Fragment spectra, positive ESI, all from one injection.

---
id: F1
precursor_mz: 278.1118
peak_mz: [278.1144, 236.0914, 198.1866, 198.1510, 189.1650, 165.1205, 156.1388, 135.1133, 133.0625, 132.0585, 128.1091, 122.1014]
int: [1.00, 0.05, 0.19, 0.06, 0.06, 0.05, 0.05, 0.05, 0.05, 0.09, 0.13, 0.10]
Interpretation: Low-mass fragments fit 135.1133 C5H15N2O2+. Observed at 327 s.

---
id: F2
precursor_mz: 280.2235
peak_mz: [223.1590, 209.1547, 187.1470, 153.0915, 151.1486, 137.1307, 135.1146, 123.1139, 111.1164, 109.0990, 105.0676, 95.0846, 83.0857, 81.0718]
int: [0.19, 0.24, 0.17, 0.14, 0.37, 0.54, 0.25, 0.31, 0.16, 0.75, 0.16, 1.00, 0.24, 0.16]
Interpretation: Low-mass fragments fit 111.1164 C8H15+, 83.0857 C6H11+. Observed at 357 s.

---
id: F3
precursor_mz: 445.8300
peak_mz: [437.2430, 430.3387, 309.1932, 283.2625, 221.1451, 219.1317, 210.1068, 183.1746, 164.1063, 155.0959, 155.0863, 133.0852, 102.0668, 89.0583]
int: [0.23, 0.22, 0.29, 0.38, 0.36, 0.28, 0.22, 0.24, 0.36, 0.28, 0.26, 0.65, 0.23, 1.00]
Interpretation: No confident match or formula. Observed at 447 s.

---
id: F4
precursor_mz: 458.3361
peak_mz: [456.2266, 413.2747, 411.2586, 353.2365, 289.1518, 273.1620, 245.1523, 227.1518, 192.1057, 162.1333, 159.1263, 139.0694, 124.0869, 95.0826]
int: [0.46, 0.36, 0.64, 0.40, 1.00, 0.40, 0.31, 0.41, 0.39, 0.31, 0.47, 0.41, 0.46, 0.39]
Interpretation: Low-mass fragments fit 124.0869 C6H10N3+. Observed at 572 s.

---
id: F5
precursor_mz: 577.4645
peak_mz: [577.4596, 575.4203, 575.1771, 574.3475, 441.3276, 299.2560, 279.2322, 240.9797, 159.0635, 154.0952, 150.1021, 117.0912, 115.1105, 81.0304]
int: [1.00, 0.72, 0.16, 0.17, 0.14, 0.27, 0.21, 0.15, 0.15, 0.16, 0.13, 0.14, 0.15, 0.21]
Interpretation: Low-mass fragments fit 150.1021 C8H12N3+, 117.0912 C6H13O2+. Observed at 576 s.

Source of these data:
Source: Homo sapiens
Mass spectrometer: maXis
Study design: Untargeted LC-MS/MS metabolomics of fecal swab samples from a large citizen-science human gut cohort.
Material: feces
Clinical group: healthy
Extract: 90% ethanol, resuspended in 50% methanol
Dataset: AmericanGut3K dataset
Repository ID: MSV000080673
